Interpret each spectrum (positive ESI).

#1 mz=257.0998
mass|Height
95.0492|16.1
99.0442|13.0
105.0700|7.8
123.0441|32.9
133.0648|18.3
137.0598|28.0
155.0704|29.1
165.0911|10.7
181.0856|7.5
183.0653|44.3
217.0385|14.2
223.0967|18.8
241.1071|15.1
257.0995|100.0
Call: Ion formula probably C15H14NO3+. The selected precursor is its M+1 isotope peak. It comes off at 1.6 min.

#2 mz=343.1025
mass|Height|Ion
81.0337|7.2|C5H5O+
85.0286|4.1|C4H5O2+
87.0442|6.2|C4H7O2+
89.0598|13.1|C4H9O2+
105.0336|11.3|C7H5O+
133.0859|8.0|C6H13O3+
140.0468|5.3|
155.0705|6.0|C8H11O3+
163.0754|16.5|C10H11O2+
181.0496|100.0|C9H9O4+
182.0529|10.5|
199.0597|4.2|C9H11O5+
283.1750|6.0|
325.0915|6.0|C15H17O8+ loss of H2O
Call: [M+H-H2O]+ of C15H20O10; a weak lead is COc1cc(C(=O)OCC2OC(O)C(O)C(O)C2O)cc(OC)c1O or something close to it. Likely class: Tannins. (p = 0.55). It comes off at 1.5 min.
Ranked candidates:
COc1cc(C(=O)OCC2OC(O)C(O)C(O)C2O)cc(OC)c1O as [M+H-H2O]+, p=55%
Benzoic acid + 1O, 2MeO, O-Hex, COc1cc(C(=O)OC2OC(CO)C(O)C(O)C2O)cc(OC)c1O as [M+H-H2O]+, p=9%
COc1cc2cc(OC)c1OC1OC(COC2=O)C(O)C(O)C1O as [M+H]+, p=3%
other, p=33%

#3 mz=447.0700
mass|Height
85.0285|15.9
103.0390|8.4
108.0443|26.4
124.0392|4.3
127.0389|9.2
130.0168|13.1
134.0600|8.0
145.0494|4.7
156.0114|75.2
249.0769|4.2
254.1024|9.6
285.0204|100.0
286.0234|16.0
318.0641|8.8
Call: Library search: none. Tentative formulas, best first: C16H19N2O11S+ (score 0.08, explains 97%). By mass alone: 103.0390 C4H7O3+, 85.0285 C4H5O2+. It comes off at 1.7 min.

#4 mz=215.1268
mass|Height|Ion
81.0701|4.3|C6H9+
93.0700|3.4|
95.0492|12.1|C6H7O+
99.0441|10.5|C5H7O2+
111.0806|4.5|C7H11O+
135.0804|7.6|C9H11O+ loss of C2H8O3
139.0754|7.5|C8H11O2+ loss of C3H8O2
153.0911|4.8|C9H13O2+ loss of C2H6O2
163.0755|12.7|C10H11O2+ loss of CH8O2
170.1539|3.4|
179.1065|3.3|
181.0860|100.0|C10H13O3+ loss of CH6O
199.0965|25.6|C10H15O4+ loss of CH4
215.1257|17.8|C11H19O4+ precursor
Call: Ion C11H19O4+, likely [M+H]+ of C11H18O4; structure open. (p = 0.82). It comes off at 1.7 min.

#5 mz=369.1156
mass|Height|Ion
70.0656|1.1|
71.0494|3.8|C4H7O+
87.0440|1.3|
113.0597|1.3|
127.0753|5.8|C7H11O2+
131.0703|3.7|C6H11O3+
145.0860|38.3|C7H13O3+
167.0699|1.3|
191.0908|2.9|C8H15O5+
217.0386|1.0|
300.9904|3.0|
319.0002|1.3|
351.1822|1.1|
369.1154|100.0|C15H22NaO9+ precursor
Call: Ion C15H22NaO9+, likely [M+Na]+ of C15H22O9; structure open. A better scan would help confirm this. (p = 0.72). It comes off at 1.6 min.

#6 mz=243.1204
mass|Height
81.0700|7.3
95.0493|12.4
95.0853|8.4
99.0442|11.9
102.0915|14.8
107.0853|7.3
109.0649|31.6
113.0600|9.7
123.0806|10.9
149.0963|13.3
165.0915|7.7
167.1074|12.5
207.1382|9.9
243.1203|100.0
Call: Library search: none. Formula: undetermined. By mass alone: 107.0853 C8H11+, 81.0700 C6H9+. It comes off at 1.6 min.

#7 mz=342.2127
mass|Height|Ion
81.0337|7.4|C5H5O+
85.0285|4.7|C4H5O2+
87.0443|6.7|C4H7O2+
89.0598|15.1|C4H9O2+
103.0390|21.9|C4H7O3+
105.0335|16.4|C7H5O+
131.0703|5.3|C6H11O3+
133.0858|10.8|C6H13O3+
140.0466|5.5|
155.0700|5.6|C8H11O3+
163.0755|27.7|C10H11O2+
181.0496|100.0|C9H9O4+
297.1539|19.7|C12H25O8+ loss of C2H7N
325.0909|6.5|
Call: Ion formula probably C14H32NO8+. (p = 0.67). It comes off at 1.5 min.

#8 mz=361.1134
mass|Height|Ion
87.0442|21.7|C4H7O2+
105.0333|3.8|
116.1071|7.5|
123.0443|3.3|
131.0706|5.8|C6H11O3+
140.0468|3.3|
155.0707|3.8|
163.0755|8.0|C10H11O2+
165.0911|4.5|C10H13O2+
181.0496|100.0|C9H9O4+
182.0529|9.0|
191.0708|6.6|C11H11O3+
199.0597|3.7|
208.0968|15.2|
Call: [M+H]+ of C15H20O10; a weak lead is COc1cc(C(=O)OCC2OC(O)C(O)C(O)C2O)cc(OC)c1O or something close to it. (p = 0.52). It comes off at 1.6 min.
Ranked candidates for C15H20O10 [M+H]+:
COc1cc(C(=O)OCC2OC(O)C(O)C(O)C2O)cc(OC)c1O, p=52%
other, p=48%

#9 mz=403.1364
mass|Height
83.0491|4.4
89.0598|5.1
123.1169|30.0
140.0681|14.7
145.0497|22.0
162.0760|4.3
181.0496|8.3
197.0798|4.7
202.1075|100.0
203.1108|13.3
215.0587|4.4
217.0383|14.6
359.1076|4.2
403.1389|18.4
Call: Ion formula probably C19H24NaO8+. Another ion of the same compound would help confirm this. Much of the strong signal is not assigned to this ion. It comes off at 1.6 min.

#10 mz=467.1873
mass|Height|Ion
109.1272|1.2|
113.8609|1.2|
149.1801|1.2|
168.9790|1.4|
181.0512|1.6|
223.0940|6.3|C10H16NaO4+
267.0894|1.9|
267.1199|16.5|C12H20NaO5+
287.1251|2.7|C15H20NaO4+
449.1773|2.4|C21H30NaO9+ loss of H2O
467.1890|100.0|C21H32NaO10+ precursor
Call: Ion formula probably C21H32NaO10+. (p = 0.73). It comes off at 1.5 min.

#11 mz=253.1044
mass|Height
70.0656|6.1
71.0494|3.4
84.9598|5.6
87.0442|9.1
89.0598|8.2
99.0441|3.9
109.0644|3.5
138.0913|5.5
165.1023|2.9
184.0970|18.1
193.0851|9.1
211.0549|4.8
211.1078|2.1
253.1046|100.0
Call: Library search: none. Tentative formulas, best first: C7H18N4O4P+ (score 0.20, explains 85%). By mass alone: 89.0598 C4H9O2+, 87.0442 C4H7O2+, 71.0494 C4H7O+. Possible markers: 89.0598 (polyethylene glycol unit). It comes off at 1.6 min.

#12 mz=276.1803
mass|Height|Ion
87.0442|31.4|C4H7O2+
95.0492|32.0|C6H7O+
99.0441|40.6|C5H7O2+
111.0805|25.3|C7H11O+
139.0754|43.4|C8H11O2+
155.1068|30.4|C9H15O2+
165.0911|26.7|C10H13O2+
172.1331|74.6|C9H18NO2+
181.0857|33.0|C10H13O3+ loss of C3H13NO2
215.0592|25.5|
223.0966|29.2|
235.0946|27.7|
235.1697|41.5|
241.1071|100.0|
Call: Ion C13H26NO5+, likely [M+H]+ of C13H25NO5; structure open. A better scan would help confirm this. (p = 0.75). It comes off at 1.6 min.
Ranked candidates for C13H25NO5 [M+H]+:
CCCCOCC(=O)OC(CC(=O)[O-])C[N+](C)(C)C (in silico), p=16%
other, p=84%

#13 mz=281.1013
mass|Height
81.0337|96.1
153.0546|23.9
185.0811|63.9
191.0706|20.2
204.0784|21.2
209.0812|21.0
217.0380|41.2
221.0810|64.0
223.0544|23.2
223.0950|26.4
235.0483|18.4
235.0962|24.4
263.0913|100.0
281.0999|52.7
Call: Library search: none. Tentative formulas, best first: C9H18ClN4O4+ (score 0.10, explains 88%). Precursor loses H2O to 263.0913, CH2O2 to 235.0962, C2H4O2 to 221.0810. It comes off at 1.7 min.

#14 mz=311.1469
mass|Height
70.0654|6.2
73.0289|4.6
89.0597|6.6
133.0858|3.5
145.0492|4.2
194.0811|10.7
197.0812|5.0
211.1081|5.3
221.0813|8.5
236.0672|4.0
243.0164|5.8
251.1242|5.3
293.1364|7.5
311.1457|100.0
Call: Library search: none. Formula: undetermined. Precursor loses H2O to 293.1364. By mass alone: 89.0597 C4H9O2+, 73.0289 C3H5O2+, 70.0654 C4H8N+. Possible markers: 89.0597 (polyethylene glycol unit), 70.0654 (proline immonium). It comes off at 1.6 min.

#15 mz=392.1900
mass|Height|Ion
57.0704|8.0|C4H9+
71.0858|11.1|C5H11+
107.0493|10.4|C7H7O+
135.0804|6.3|C9H11O+
137.0597|10.5|C8H9O2+
149.0234|80.6|C8H5O3+
150.0269|8.5|
163.0754|35.3|C10H11O2+
167.0341|7.5|C8H7O4+
167.0704|57.2|C9H11O3+
168.0737|6.0|
195.1016|31.7|C11H15O3+
213.1122|100.0|C11H17O4+
214.1159|10.6|
Call: [M+NH4]+ of C17H26O9; a weak lead is Dihydrosyringin, COc1cc(CCCO)cc(OC)c1OC1OC(CO)C(O)C(O)C1O or something close to it. Likely class: Organooxygen compounds. (p = 0.62). It comes off at 1.6 min.
Ranked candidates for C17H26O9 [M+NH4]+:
Dihydrosyringin, COc1cc(CCCO)cc(OC)c1OC1OC(CO)C(O)C(O)C1O, p=62%
other, p=38%

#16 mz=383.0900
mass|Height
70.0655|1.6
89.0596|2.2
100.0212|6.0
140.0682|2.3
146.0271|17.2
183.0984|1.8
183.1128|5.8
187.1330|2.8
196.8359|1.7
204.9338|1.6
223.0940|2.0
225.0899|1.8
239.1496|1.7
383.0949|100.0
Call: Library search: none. Tentative formulas, best first: C16H19N2O7S+ (score 0.50, explains 78%). The first would be C16H18N2O7S as [M+H]+. Under C16H19N2O7S+: fragments: 183.1128 C9H15N2O2+, 146.0271 C5H8NO2S+, 100.0212 C4H6NS+, 89.0596 C4H9O2+, 70.0655 C4H8N+. It comes off at 1.5 min.

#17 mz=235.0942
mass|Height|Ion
111.0803|5.1|C7H11O+
128.9857|4.3|
139.0753|6.9|C8H11O2+ loss of C3H5NaO2
157.0862|9.5|C8H13O3+ loss of C3H3NaO
167.0701|4.7|C9H11O3+ loss of C2H5NaO
183.0652|4.0|C9H11O4+ loss of C2H5Na
185.0808|5.8|C9H13O4+ loss of C2H3Na
195.0875|17.2|
199.0967|7.4|C10H15O4+ loss of CHNa
202.0488|2.9|
211.0546|4.4|
217.0387|4.5|
217.1063|2.9|
235.0930|100.0|C11H16NaO4+ precursor
Call: Ion formula probably C11H16NaO4+. (p = 0.56). It comes off at 1.6 min.

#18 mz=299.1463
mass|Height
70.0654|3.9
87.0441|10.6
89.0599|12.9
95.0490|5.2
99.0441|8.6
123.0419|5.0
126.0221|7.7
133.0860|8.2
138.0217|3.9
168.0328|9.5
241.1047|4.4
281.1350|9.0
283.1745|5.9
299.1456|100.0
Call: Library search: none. Formula: undetermined. Precursor loses H2O to 281.1350. By mass alone: 89.0599 C4H9O2+, 87.0441 C4H7O2+, 70.0654 C4H8N+. Possible markers: 89.0599 (polyethylene glycol unit), 70.0654 (proline immonium). It comes off at 1.7 min.

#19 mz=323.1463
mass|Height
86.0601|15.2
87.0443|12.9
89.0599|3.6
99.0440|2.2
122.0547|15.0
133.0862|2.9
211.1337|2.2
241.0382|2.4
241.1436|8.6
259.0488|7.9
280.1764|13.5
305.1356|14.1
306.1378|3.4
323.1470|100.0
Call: Ion formula probably C15H24NaO6+. A better scan would help confirm this. It comes off at 1.6 min.

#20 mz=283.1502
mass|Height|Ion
73.0287|6.4|C3H5O2+
89.0598|12.5|C4H9O2+
95.0491|1.0|C6H7O+
99.0441|1.4|C5H7O2+
114.0663|4.0|
133.0859|7.6|C6H13O3+
201.0203|0.9|
205.1216|0.9|C13H17O2+ loss of H7NaO3
219.0330|1.1|
225.1110|1.8|
239.1491|7.3|
247.1307|1.2|
265.1424|2.5|C13H22NaO4+ loss of H2O
283.1508|100.0|C13H24NaO5+ precursor
Call: Ion C13H24NaO5+, likely [M+Na]+ of C13H24O5; structure open. A better scan would help confirm this. (p = 0.80). It comes off at 1.6 min.

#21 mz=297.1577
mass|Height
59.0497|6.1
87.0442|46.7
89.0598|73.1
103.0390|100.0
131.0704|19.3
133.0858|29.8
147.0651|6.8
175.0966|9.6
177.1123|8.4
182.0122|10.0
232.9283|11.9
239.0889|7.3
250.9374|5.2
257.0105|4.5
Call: Likely magnesium adduct ion: MgC17H23NO2+. (p = 0.78). It comes off at 1.5 min.

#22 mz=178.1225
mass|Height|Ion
56.9653|4.6|
58.0656|18.3|C3H8N+
73.0287|7.6|
91.0542|10.6|C7H7+ loss of C4H9NO
105.0336|6.7|C7H5O+ loss of C4H11N
119.0492|53.2|C8H7O+ loss of C3H9N
128.9508|5.8|
132.0808|5.0|C9H10N+ loss of C2H6O
133.1011|7.7|C10H13+ loss of CH3NO
134.0965|4.8|C9H12N+ loss of C2H4O
144.0367|8.6|
147.0440|20.0|
160.0758|28.0|
178.1226|100.0|C11H16NO+ precursor
Call: Ion C11H16NO+, likely [M+H]+ of C11H15NO; structure open. (p = 0.74). It comes off at 1.6 min.

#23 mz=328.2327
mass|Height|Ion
89.0598|100.0|C4H9O2+
90.0631|4.6|
133.0860|68.4|C6H13O3+
134.0893|4.9|
177.1122|24.2|C8H17O4+
178.1156|2.5|
195.1226|5.4|C8H19O5+
239.1492|4.0|
283.1748|97.1|C12H27O7+ loss of C2H7N
284.1783|13.6|
328.2328|6.5|C14H34NO7+ precursor
Call: [M+NH4]+ of C14H30O7; best candidate, uncertain: CCOCCOCCOCCOCCOCCOCCO. (p = 0.63). It comes off at 1.5 min.
Ranked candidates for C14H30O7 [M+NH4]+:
CCOCCOCCOCCOCCOCCOCCO, p=63%
other, p=37%

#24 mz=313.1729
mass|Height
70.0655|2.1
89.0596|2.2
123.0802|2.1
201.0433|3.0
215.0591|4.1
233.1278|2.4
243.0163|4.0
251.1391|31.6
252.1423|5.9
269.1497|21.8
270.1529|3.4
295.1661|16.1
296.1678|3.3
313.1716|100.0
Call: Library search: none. Formula: undetermined. By mass alone: 89.0596 C4H9O2+, 70.0655 C4H8N+. It comes off at 1.6 min.

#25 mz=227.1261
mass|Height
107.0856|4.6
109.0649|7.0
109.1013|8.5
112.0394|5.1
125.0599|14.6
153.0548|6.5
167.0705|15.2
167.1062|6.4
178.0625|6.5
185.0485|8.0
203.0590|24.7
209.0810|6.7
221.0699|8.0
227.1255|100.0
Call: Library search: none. Formula: undetermined. Precursor loses C2H4O2 to 167.1062. By mass alone: 109.1013 C8H13+, 107.0856 C8H11+. It comes off at 1.6 min.

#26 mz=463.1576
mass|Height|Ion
85.0286|33.7|C4H5O2+
97.0285|5.1|C5H5O2+
99.0441|11.5|C5H7O2+
103.0391|28.0|C4H7O3+
109.0285|4.3|C6H5O2+
127.0390|52.4|C6H7O3+
145.0499|31.4|C6H9O4+
163.0602|12.0|C6H11O5+
205.0472|100.0|C9H10NaO4+
206.0505|11.0|
207.0651|4.5|C11H11O4+
266.0762|20.3|C11H15NaO6+•
267.0807|3.8|
463.1570|98.9|C21H28NaO10+ precursor
Call: [M+Na]+ of C21H28O10; best candidate, uncertain: COc1cc(C(O)C(CO)Oc2c(OC)cc(C(O)C(O)CO)cc2OC)ccc1O. A better scan would help confirm this. (p = 0.55). It comes off at 1.6 min.
Ranked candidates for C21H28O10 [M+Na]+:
COc1cc(C(O)C(CO)Oc2c(OC)cc(C(O)C(O)CO)cc2OC)ccc1O, p=55%
other, p=45%

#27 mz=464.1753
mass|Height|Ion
85.0286|58.7|C4H5O2+
97.0285|21.9|C5H5O2+
99.0441|14.3|C5H7O2+
103.0390|76.9|C4H7O3+
109.0285|18.5|C6H5O2+
127.0390|100.0|C6H7O3+
128.0424|6.8|
145.0496|73.6|C6H9O4+
163.0602|27.0|C6H11O5+
187.0600|7.4|C8H11O5+
207.0654|19.1|C11H11O4+
231.0653|17.8|C13H11O4+
247.0812|10.1|C10H15O7+
249.0756|25.8|C13H13O5+
Call: [M+NH4]+ of C19H26O12; a weak lead is COc1cc(OC2OC(COC(=O)CC(C)(O)CC(=O)O)C(O)C(O)C2O)ccc1O or something close to it. (p = 0.51). It comes off at 1.6 min.
Ranked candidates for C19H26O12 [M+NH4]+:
COc1cc(OC2OC(COC(=O)CC(C)(O)CC(=O)O)C(O)C(O)C2O)ccc1O, p=28%
other, p=72%

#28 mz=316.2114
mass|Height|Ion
81.0701|5.7|C6H9+
102.0914|100.0|C5H12NO+
115.0390|5.7|C5H7O3+
123.1168|22.1|C9H15+
149.0598|22.2|C9H9O2+
167.0704|6.6|C9H11O3+
182.0575|6.4|
185.0809|6.6|C9H13O4+
194.0574|24.9|
197.0809|16.5|
209.0809|19.5|
263.0911|11.3|
281.1017|6.5|
316.2116|45.9|C16H30NO5+ precursor
Call: Ion C16H30NO5+, likely [M+H]+ of C16H29NO5; structure open. A better scan would help confirm this. (p = 0.91). It comes off at 1.7 min.
Ranked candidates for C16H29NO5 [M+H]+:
COC(=O)CCC(=O)OCCN1C(C)(C)CC(O)CC1(C)C, p=40%
C=C(CC(=O)OC)OOCCN1C(C)(C)CC(O)CC1(C)C, p=4%
other, p=56%

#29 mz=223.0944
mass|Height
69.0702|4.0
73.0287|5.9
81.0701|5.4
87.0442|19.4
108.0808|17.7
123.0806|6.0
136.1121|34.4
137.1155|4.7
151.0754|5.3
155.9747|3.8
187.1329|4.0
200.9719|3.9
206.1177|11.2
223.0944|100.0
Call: The ion is C10H16NaO4+. A better scan would help confirm this. It comes off at 1.7 min.

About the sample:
Sample origin: Homo sapiens
Instrument: Q Exactive
Study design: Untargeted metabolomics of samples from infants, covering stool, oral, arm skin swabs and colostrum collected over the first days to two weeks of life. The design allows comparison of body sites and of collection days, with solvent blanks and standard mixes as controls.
Time: day 6
Material: oral cavity swab
Extract: ethanol-water (9:1)
Method: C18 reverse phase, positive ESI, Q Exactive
